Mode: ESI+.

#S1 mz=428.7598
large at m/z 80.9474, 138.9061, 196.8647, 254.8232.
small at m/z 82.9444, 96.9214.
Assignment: Reads as inorganic or metal-containing ion. (p = 0.80). Retention time: 35 s.

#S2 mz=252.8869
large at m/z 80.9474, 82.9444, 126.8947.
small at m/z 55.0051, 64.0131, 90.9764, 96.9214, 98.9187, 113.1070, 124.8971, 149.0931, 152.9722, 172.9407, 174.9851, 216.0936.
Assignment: Reads as inorganic or metal-containing ion. (p = 0.80). Retention time: 36 s.

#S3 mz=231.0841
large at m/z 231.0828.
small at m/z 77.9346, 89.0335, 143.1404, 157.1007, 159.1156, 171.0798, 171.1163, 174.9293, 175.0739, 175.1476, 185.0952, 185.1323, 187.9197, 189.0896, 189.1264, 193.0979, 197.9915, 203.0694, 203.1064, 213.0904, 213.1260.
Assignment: Fragments with one fitting formula: 171.1163 C13H15+, 157.1007 C12H13+. No formula scored well. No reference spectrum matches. Retention time: 44 s.

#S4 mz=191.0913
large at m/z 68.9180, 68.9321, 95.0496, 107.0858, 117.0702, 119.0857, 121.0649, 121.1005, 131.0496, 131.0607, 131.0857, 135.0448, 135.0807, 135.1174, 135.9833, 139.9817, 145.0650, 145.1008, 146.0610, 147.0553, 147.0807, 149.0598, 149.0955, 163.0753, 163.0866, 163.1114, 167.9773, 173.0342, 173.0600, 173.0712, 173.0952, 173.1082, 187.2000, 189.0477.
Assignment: Fragments with one fitting formula: 121.1005 C9H13+. No formula scored well. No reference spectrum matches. Retention time: 95 s.

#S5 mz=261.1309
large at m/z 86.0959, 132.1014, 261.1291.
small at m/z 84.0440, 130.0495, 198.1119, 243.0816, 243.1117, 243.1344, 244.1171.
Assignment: Fragments with one fitting formula: 132.1014 C6H14NO2+, 86.0959 C5H12N+, 84.0440 C4H6NO+. Possible markers: 86.0959 (leucine or isoleucine immonium). No formula scored well. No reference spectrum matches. Retention time: 138 s.

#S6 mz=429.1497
large at m/z 245.1127, 349.1825 [C14H30NaO8+ (loss of HPO3)], 411.1384 [C14H29NaO10P+ (loss of H2O)], 429.1477 [C14H31NaO11P+ precursor].
small at m/z 186.0988, 230.0898, 331.1720 [C14H28NaO7+ (loss of H3PO4)], 365.0936, 367.1127, 383.1471.
Assignment: Ion C14H31NaO11P+, likely [M+Na]+ of C14H31O11P; structure open. (p = 0.87). Retention time: 139 s.
Possible structures for C14H31O11P [M+Na]+ (probability): O=P(O)(O)OCCOCCOCCOCCOCCOCCOCCO (in silico) (0.23); something else (0.77)

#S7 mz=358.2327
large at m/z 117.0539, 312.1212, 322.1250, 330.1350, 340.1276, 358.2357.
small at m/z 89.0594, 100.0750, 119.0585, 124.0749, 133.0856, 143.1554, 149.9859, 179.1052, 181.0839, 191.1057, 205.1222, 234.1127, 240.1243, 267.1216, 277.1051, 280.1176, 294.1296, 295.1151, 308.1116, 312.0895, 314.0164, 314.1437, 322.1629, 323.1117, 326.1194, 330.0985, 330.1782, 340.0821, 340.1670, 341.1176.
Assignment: Fragments with one fitting formula: 133.0856 C6H13O3+, 124.0749 C7H10NO+, 117.0539 C5H9O3+, 100.0750 C5H10NO+, 89.0594 C4H9O2+. Possible markers: 133.0856 (polyethylene glycol unit), 89.0594 (polyethylene glycol unit). No formula scored well. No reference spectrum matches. Retention time: 204 s.

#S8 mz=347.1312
large at m/z 347.1306 [C13H24NaO9+ precursor].
small at m/z 289.1256 [C11H22NaO7+ (loss of C2H2O2)], 290.1288, 329.1485.
Assignment: Best ion formula, uncertain: C13H24NaO9+. (p = 0.83). Retention time: 208 s.

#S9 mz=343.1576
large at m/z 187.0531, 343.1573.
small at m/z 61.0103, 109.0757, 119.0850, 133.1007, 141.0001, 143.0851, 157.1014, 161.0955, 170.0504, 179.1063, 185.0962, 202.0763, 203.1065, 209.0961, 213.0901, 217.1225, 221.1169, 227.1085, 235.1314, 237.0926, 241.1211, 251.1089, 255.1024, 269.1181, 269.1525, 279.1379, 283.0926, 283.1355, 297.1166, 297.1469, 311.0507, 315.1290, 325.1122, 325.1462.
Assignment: Precursor loses H2O to 325.1462, C2H4O2 to 283.1355. Fragments with one fitting formula: 133.1007 C10H13+, 119.0850 C9H11+. No formula scored well. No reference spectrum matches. Retention time: 230 s.

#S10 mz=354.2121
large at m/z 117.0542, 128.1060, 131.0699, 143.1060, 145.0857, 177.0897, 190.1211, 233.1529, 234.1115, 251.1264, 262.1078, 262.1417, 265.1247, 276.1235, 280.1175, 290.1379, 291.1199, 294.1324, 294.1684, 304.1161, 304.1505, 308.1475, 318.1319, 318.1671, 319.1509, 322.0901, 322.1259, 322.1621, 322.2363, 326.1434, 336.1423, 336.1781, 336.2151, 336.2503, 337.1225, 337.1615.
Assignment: Fragments with one fitting formula: 145.0857 C7H13O3+, 143.1060 C8H15O2+, 131.0699 C6H11O3+, 117.0542 C5H9O3+. No formula scored well. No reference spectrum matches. Retention time: 286 s.

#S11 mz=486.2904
large at m/z 103.0385 [C4H7O3+], 117.0541 [C5H9O3+], 131.0698 [C6H11O3+], 159.0646 [C7H11O4+], 161.0809 [C7H13O4+].
small at m/z 69.0067, 79.9475, 91.0390 [C3H7O3+], 134.1408, 135.1778, 175.0963 [C8H15O4+], 187.0964 [C9H15O4+], 255.8262, 292.8769, 332.7630, 339.8557, 402.8102, 403.3980, 436.9277, 465.1631.
Assignment: Ion C21H44NO11+, likely [M+NH4]+ of C21H40O11; structure open. A better scan would help confirm this. (p = 0.93). Retention time: 322 s.

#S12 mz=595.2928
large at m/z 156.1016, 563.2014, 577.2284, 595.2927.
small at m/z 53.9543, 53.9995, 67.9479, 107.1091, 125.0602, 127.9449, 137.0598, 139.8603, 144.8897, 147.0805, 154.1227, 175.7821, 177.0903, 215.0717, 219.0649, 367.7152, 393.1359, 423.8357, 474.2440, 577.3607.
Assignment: Ion formula C25H48NaO14+; adduct and structure open. This ion alone may not settle the call. Retention time: 347 s.

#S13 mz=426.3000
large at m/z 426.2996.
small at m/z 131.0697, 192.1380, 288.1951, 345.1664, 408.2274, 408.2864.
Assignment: Ion formula C27H40NO3+; adduct and structure open. Retention time: 358 s.

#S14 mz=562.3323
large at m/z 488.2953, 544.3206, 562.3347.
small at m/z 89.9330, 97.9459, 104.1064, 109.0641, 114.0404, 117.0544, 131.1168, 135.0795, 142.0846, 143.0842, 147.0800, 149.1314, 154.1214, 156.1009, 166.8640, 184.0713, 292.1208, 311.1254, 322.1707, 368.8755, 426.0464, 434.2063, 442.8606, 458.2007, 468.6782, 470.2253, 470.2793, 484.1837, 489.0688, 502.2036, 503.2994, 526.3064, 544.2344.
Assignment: Precursor loses H2O to 544.3206. Fragments with one fitting formula: 156.1009 C8H14NO2+, 117.0544 C5H9O3+, 109.0641 C7H9O+, 104.1064 C5H14NO+. No formula scored well. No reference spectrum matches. Retention time: 406 s.

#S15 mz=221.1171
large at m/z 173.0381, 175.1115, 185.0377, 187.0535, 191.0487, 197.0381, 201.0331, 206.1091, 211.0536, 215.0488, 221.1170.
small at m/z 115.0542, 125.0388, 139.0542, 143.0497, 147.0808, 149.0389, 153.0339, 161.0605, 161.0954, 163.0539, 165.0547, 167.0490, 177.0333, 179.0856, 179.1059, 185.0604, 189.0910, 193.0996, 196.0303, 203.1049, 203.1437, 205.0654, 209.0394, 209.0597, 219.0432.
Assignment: Best ion formula, uncertain: C13H17O3+. This spectrum alone may not be enough to confirm it. Retention time: 411 s.

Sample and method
Source given for the study: environmental samples
MS platform: LTQ Orbitrap Elite
Setting: surf zone
Latitude and longitude as deposited: 32.58 N, 117.13 W
Site: Imperial Beach
Extract: PPL solid-phase extraction
Material: seawater or river water
Method: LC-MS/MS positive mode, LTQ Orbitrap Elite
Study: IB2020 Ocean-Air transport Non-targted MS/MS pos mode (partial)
